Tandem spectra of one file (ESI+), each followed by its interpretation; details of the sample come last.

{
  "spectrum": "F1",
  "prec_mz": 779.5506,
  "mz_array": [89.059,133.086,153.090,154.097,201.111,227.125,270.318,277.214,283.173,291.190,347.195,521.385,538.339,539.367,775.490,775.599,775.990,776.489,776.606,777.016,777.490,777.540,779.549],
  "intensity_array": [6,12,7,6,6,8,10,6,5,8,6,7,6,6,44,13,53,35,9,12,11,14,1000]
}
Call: By mass alone: 133.086 C6H13O3+, 89.059 C4H9O2+. tR 6.8 min.

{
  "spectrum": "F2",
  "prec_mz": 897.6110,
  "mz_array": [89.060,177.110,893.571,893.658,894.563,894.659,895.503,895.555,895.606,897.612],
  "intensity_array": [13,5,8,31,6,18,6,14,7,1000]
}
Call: Ion formula probably C44H90NaO16+. Another ion of the same compound would help confirm this. tR 6.8 min.

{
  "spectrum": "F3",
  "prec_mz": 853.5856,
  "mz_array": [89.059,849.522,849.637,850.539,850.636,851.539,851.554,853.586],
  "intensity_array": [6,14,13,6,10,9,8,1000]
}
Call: Ion formula probably C42H86NaO15+. Another ion of the same compound would help confirm this. tR 6.8 min.

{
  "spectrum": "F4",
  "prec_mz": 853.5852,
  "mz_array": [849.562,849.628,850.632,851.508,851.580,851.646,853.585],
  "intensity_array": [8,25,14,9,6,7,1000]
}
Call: Ion formula probably C42H86NaO15+. Another ion of the same compound would help confirm this. tR 6.8 min.

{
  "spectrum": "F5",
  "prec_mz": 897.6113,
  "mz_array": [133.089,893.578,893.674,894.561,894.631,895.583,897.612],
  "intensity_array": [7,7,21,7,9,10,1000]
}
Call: Ion formula probably C44H90NaO16+. Another ion of the same compound would help confirm this. tR 6.8 min.

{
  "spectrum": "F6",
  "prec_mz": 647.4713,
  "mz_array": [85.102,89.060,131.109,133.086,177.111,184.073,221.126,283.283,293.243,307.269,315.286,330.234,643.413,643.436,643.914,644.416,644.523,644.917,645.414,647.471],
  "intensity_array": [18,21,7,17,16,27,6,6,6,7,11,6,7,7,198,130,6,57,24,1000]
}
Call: By mass alone: 133.086 C6H13O3+, 89.060 C4H9O2+, 85.102 C6H13+. tR 6.8 min.

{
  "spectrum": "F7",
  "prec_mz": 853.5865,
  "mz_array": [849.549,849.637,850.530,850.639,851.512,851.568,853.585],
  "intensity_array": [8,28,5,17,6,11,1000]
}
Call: Ion formula probably C42H86NaO15+. Another ion of the same compound would help confirm this. tR 6.8 min.

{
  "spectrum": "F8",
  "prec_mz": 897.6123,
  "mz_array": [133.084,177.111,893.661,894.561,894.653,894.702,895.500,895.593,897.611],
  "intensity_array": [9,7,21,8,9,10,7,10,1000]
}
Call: Ion formula probably C44H90NaO16+. Another ion of the same compound would help confirm this. tR 6.8 min.

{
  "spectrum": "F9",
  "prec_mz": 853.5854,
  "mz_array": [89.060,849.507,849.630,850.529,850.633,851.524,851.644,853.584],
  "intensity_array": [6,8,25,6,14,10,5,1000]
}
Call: Ion formula probably C42H86NaO15+. Another ion of the same compound would help confirm this. tR 6.8 min.

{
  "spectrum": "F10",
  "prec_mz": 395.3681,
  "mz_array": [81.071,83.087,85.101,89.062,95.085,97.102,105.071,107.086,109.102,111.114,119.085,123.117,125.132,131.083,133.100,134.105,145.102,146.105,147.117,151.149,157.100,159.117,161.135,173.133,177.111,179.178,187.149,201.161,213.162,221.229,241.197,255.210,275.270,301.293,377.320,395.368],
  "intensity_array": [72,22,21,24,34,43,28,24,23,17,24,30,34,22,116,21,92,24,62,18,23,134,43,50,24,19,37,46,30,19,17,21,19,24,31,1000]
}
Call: Composition C29H47+; not identified further. A better scan would help confirm this. tR 6.9 min.

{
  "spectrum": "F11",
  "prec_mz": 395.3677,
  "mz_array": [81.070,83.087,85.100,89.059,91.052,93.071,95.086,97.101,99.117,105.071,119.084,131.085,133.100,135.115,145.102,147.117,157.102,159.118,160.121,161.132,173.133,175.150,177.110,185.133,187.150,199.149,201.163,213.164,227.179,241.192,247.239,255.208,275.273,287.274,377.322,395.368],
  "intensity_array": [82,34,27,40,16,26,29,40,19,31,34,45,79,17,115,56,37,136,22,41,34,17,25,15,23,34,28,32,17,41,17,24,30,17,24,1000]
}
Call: Ion formula probably C29H47+. Class: Steroids and steroid derivatives. tR 6.9 min.
Peak formulas, by exact mass: 81.070 C6H9+; 85.100 C6H13+; 95.086 C7H11+; 97.101 C7H13+; 99.117 C7H15+; 119.084 C9H11+; 131.085 C10H11+; 133.100 C10H13+; 147.117 C11H15+; 157.102 C12H13+; 161.132 C12H17+; 173.133 C13H17+; 185.133 C14H17+; 201.163 C15H21+; 213.164 C16H21+; 227.179 C17H23+; 275.273 C20H35+; 287.274 C21H35+; 395.368 C29H47+ precursor
Chance of each structure: Ikshusterol, CCC(CCC(C)C1CCC2C3C(O)C=C4CC(O)CCC4(C)C3CCC12C)C(C)C as [M+H-2H2O]+, p=0.19; Stigmast-4-ene-3,6-diol, CCC(CCC(C)C1CCC2C3CC(O)C4=CC(O)CCC4(C)C3CCC12C)C(C)C as [M+H-2H2O]+, p=0.04; CCC(CCC(C)C1CCC2C3C=CC4=CC=CCC4(C)C3CCC12C)C(C)C as [M+H]+, p=0.04; something else, p=0.73

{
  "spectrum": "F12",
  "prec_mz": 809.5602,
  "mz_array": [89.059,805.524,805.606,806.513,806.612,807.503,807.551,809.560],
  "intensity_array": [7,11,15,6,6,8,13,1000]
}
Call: Ion formula probably C40H82NaO14+. Another ion of the same compound would help confirm this. tR 6.9 min.

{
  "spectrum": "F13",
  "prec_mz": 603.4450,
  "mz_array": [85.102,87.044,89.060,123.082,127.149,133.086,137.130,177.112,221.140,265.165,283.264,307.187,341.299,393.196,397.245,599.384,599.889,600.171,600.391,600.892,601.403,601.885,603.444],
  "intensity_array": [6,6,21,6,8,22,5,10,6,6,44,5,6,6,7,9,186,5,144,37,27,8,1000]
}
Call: By mass alone: 133.086 C6H13O3+, 89.060 C4H9O2+. tR 6.9 min.

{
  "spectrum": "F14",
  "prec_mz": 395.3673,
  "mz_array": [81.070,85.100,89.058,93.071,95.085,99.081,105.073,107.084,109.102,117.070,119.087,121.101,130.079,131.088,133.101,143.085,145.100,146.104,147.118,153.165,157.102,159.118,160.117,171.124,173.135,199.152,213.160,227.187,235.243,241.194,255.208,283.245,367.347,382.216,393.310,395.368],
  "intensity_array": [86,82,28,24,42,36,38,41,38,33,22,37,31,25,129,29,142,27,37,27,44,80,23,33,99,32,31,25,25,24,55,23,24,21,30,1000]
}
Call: Composition C29H47+; not identified further. A better scan would help confirm this. tR 6.9 min.

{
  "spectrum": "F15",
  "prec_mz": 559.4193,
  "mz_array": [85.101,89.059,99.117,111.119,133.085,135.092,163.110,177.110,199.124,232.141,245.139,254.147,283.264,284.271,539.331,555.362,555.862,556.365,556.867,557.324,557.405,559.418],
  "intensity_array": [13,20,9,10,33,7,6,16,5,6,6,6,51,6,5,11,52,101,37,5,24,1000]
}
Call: By mass alone: 135.092 C8H11N2+, 99.117 C7H15+, 89.059 C4H9O2+, 85.101 C6H13+. tR 6.9 min.
